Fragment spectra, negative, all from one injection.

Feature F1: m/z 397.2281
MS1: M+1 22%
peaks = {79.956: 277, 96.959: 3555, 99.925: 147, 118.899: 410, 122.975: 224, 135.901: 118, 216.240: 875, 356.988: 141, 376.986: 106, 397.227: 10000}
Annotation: Tentative composition C18H37O7S-. The call may need more than this one scan. RT 4.9 min.

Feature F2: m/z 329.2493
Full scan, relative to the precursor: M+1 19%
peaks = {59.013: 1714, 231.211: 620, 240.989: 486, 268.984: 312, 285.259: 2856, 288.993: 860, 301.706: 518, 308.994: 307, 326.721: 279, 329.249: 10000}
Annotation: Ion formula C22H33O2-; adduct and structure open. This scan alone may not settle the call. RT 5.1 min.

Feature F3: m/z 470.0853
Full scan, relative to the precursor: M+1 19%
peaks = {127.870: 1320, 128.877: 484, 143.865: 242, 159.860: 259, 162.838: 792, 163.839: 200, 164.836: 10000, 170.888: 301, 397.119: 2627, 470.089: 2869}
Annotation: Likely inorganic or metal-containing ion. Estimated probability 0.80. RT 5.3 min.

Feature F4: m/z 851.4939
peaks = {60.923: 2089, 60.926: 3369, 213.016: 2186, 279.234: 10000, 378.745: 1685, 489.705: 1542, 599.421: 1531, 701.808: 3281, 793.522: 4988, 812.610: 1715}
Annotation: A weak lead: PI 32:2, C41H75O13P, [M+HCOO]-. Some main peaks are unassigned, so the spectrum may be mixed. The spectrum may be mixed. RT 5.5 min.

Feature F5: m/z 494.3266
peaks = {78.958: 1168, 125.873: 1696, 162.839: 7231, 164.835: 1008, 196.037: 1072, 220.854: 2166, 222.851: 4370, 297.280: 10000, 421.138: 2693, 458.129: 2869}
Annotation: A weak lead: LPE 19:0, C24H50NO7P, [M-H]-. Some main peaks are unassigned, so the spectrum may be mixed. The spectrum may be mixed. RT 5.6 min.

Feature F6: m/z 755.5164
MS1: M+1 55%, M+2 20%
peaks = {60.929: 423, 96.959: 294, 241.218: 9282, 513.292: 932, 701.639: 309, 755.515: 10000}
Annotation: Candidate ion formulas, none certain: C38H75O14- 0.75; C51H67N2O3- 0.24. Under C38H75O14-: fragment formulas: 513.292 C23H45O12-, 241.218 C15H29O2-. RT 5.6 min.

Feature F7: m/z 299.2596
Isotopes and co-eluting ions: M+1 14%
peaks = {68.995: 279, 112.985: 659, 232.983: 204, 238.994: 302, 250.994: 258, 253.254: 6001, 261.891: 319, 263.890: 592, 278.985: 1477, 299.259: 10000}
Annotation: Mass differences fit CH2O2 to 253.254. Candidate ion formulas, none certain: C18H35O3- 0.63. RT 5.7 min.

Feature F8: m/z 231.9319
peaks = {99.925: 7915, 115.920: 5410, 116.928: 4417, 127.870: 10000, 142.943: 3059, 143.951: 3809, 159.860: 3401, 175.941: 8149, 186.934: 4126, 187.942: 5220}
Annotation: Likely inorganic or metal-containing ion. Estimated probability 0.80. RT 5.9 min.

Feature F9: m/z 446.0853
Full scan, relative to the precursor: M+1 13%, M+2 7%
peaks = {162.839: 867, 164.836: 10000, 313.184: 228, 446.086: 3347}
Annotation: Likely inorganic or metal-containing ion. Estimated probability 0.80. RT 6.0 min.

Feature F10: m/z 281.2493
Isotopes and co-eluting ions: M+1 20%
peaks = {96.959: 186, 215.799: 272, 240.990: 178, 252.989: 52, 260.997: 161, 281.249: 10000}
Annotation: Tentative composition C18H33O2-. RT 6.0 min.

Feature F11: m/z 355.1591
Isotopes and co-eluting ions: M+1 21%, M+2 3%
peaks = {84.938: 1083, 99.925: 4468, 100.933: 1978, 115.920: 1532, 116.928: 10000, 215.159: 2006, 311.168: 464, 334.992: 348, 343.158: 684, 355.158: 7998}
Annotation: Probably not a sample metabolite as such: iron adduct ion, FeC17H31O4-. Estimated probability 0.54. RT 6.0 min.

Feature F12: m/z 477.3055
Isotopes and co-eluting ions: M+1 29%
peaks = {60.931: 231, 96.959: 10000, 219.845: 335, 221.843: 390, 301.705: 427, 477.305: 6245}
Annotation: Tentative composition C28H45O4S-. RT 6.0 min.

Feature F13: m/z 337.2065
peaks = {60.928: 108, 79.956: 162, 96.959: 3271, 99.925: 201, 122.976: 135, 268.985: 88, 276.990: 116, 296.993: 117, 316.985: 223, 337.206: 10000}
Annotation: Ion formula C16H33O5S-; adduct and structure open. RT 6.0 min.

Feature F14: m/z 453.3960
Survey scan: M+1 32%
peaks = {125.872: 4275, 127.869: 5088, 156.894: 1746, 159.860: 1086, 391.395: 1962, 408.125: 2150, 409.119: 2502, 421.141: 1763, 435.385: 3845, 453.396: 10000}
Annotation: C28H53O4-; most likely C28H54O4 as [M-H]-. No structure assigned. Some main peaks are unassigned, so the spectrum may be mixed. RT 6.1 min.

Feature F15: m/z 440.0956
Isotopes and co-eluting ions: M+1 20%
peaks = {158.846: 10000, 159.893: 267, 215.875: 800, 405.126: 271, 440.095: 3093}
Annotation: Likely inorganic or metal-containing ion. Estimated probability 0.80. RT 6.1 min.

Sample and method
Source: Danio rerio
Acquired on: Thermo Q Exactive HF-X Orbitrap
This injection: genotype: wild type; time: 4 weeks; material: muscle; method: reversed phase C18, positive/negative switching, lipidomics; chromatography: Reversed phase; ACQUITY UPLC BEH C18 (100 x 2.1mm,1.7um)
Project: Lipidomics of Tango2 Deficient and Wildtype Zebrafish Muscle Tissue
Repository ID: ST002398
